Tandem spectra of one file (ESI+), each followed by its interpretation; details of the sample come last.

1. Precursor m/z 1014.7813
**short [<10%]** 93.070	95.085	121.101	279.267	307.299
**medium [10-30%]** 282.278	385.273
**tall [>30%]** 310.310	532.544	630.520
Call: Fragments with one fitting formula: 121.101 C9H13+, 95.085 C7H11+, 93.070 C7H9+. It comes off at 3920 s.

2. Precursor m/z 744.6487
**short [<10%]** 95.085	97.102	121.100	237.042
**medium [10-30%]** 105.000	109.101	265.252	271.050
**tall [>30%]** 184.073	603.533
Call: Fragments with one fitting formula: 109.101 C8H13+, 97.102 C7H13+, 95.085 C7H11+. It comes off at 3954 s.

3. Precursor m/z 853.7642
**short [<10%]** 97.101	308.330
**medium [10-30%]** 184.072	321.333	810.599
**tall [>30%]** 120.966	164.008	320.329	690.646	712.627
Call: Fragments with one fitting formula: 97.101 C7H13+. It comes off at 3918 s.

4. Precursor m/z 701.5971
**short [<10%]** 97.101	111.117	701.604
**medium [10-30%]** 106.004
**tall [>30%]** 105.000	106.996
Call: Fragments with one fitting formula: 111.117 C8H15+, 97.101 C7H13+. It comes off at 3956 s.

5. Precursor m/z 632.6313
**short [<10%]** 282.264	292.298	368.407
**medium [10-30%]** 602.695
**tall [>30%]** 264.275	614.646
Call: Composition C42H82NO2+; not identified further. A better scan would help confirm this. Much of the strong signal is not assigned to this ion. It comes off at 3940 s.

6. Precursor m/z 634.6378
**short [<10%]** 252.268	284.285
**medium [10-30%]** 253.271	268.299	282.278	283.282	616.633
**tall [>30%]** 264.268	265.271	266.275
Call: Ion formula probably C42H82NO2+. The selected precursor is its M+2 isotope peak. It comes off at 3946 s.

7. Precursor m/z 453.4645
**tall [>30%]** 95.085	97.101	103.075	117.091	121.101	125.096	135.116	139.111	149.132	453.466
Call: Peaks explained: 149.132 C11H17+, 135.116 C10H15+, 103.075 C5H11O2+, 97.101 C7H13+. [M+H]+ of C30H60O2; a weak lead is methyl nonacosanoate, CCCCCCCCCCCCCCCCCCCCCCCCCCCCC(=O)OC or something close to it. Class: Fatty Acyls. Confidence 0.51. It comes off at 3955 s.
Ranked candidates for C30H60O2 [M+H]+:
  methyl nonacosanoate, CCCCCCCCCCCCCCCCCCCCCCCCCCCCC(=O)OC, p=0.37
  ethyl octacosanoate, CCCCCCCCCCCCCCCCCCCCCCCCCCCC(=O)OCC, p=0.06
  Octyl docosanoate, CCCCCCCCCCCCCCCCCCCCCC(=O)OCCCCCCCC, p=0.04
  other, p=0.53

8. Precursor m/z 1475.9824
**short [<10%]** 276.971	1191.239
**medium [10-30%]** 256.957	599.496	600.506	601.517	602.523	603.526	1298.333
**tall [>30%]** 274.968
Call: A weak lead: CL 72:6, C81H146O17P2, [M+Na]+. Confidence 0.56. It comes off at 3926 s.

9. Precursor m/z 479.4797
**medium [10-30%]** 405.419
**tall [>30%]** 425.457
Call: Ion formula probably C32H63O2+. A better scan would help confirm this. Much of the strong signal is not assigned to this ion. It comes off at 3939 s.

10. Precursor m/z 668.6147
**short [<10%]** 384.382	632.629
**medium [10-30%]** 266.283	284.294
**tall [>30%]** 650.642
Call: Ion formula probably C41H82NO5+. A better scan would help confirm this. Much of the strong signal is not assigned to this ion. It comes off at 3927 s.

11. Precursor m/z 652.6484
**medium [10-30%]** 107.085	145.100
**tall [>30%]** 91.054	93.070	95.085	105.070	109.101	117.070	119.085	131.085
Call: Fragments with one fitting formula: 105.070 C8H9+, 95.085 C7H11+, 91.054 C7H7+. Possible markers: 91.054 (benzyl or tropylium). Candidate ion formulas, none certain: C44H82N3+, score 0.09. It comes off at 3950 s.

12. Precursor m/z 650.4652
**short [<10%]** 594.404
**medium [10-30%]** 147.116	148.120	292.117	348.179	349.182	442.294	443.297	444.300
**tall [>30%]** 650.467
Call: Mass differences fit C4H8 to 594.404. Fragments with one fitting formula: 147.116 C11H15+. It comes off at 3935 s.

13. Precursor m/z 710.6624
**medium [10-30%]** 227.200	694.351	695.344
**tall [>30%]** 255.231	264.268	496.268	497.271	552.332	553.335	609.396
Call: Ion formula probably C44H88NO5+. It comes off at 3931 s.

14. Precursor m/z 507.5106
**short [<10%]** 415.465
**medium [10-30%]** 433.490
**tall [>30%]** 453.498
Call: Ion formula probably C34H67O2+. A better scan would help confirm this. Much of the strong signal is not assigned to this ion. It comes off at 3953 s.

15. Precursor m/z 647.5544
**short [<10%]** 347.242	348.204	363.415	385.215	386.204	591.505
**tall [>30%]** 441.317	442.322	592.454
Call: Ion formula probably C39H76NaO5+. A better scan would help confirm this. Much of the strong signal is not assigned to this ion. It comes off at 3923 s.

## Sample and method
Organism: Mus musculus
Instrument: LTQ Orbitrap Velos
Material: brain cortex
Time: 6 days
Extract: MPLEx chloroform/methanol, lipid phase
Treatment: wild-type West Nile virus
Strain: C57BL/6J
Method: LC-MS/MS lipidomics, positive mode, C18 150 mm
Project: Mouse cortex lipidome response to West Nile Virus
Tags: omics, lipidomics, WNV
